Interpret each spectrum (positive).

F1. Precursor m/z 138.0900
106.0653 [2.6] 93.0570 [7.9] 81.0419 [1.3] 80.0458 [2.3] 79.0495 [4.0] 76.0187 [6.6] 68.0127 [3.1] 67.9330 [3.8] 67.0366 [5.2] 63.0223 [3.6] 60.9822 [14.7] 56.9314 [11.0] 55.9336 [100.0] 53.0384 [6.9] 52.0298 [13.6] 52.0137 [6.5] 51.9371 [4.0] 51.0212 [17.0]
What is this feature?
Composition C8H12NO+; not identified further. This scan alone may not settle the call. Much of the strong signal is not assigned to this ion. Retention time: 51 s.

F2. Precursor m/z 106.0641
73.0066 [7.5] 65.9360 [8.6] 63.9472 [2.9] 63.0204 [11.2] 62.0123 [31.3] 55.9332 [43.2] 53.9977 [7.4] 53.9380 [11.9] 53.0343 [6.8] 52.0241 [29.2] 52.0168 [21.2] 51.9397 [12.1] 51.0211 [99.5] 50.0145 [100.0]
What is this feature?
Tentative composition C7H8N+. This ion alone may not settle the call. Much of the strong signal is not assigned to this ion. Retention time: 52 s.

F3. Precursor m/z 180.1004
127.0497 [32.7] 126.0458 [55.1] 103.0505 [63.2] 92.0504 [29.7](C6H6N+ (loss of C4H8O2)) 89.0367 [46.8](C7H5+ (loss of C3H9NO2)) 81.9566 [22.4] 80.0484 [52.5](C5H6N+ (loss of C5H8O2)) 77.0394 [29.3](C6H5+ (loss of C4H9NO2)) 68.9780 [22.4] 67.0421 [42.3] 67.0209 [29.2] 65.0368 [78.7](C5H5+ (loss of C5H9NO2)) 63.0216 [80.6](C5H3+ (loss of C5H11NO2)) 54.0327 [55.8](C3H4N+ (loss of C7H10O2)) 53.0383 [43.3](C4H5+ (loss of C6H9NO2)) 53.0242 [68.7] 52.0168 [26.0](C3H2N+ (loss of C7H12O2)) 51.0213 [100.0](C4H3+ (loss of C6H11NO2))
Which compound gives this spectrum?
C10H14NO2+; most likely C10H13NO2 as [M+H]+. No structure assigned. Retention time: 81 s.

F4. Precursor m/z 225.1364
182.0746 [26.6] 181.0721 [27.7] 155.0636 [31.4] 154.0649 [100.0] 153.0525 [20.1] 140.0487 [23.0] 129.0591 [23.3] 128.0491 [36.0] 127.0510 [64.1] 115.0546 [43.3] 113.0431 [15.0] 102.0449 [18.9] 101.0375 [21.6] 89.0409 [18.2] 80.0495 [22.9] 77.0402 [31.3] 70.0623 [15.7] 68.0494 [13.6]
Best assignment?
Composition C15H17N2+; not identified further. This scan alone may not settle the call. Much of the strong signal is not assigned to this ion. Retention time: 90 s.

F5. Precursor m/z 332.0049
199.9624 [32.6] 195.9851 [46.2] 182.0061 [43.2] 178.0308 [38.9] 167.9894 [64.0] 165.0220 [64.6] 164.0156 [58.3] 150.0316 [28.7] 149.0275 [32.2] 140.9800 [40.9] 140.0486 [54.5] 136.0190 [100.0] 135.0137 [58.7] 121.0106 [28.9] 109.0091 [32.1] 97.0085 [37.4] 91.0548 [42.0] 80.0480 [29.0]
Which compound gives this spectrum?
Neutral losses: C5H8O4 to 199.9624. Small ions: 91.0548 C7H7+. Ranked ion formulas (unconfirmed): C11H10NO9S+ (score 0.23, explains 95%). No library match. Retention time: 95 s.

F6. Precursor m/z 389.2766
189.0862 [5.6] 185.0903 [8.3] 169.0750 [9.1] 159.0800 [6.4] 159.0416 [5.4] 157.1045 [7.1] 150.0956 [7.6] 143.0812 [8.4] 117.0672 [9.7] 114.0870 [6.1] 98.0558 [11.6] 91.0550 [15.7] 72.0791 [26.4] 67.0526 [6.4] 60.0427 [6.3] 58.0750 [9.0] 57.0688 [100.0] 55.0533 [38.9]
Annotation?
Small ions: 72.0791 C4H10N+, 60.0427 C2H6NO+, 57.0688 C4H9+, 55.0533 C4H7+. No formula scored well. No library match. Retention time: 138 s.

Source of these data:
Sample origin: Antarctic bacteria
MS platform: Agilent QTOF
Medium: M2
Treatment: sodium nitroprusside (SNP)
Study: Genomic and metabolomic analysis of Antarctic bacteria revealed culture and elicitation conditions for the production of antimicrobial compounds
Tags: Metabolome, Antarctic, Bacteria
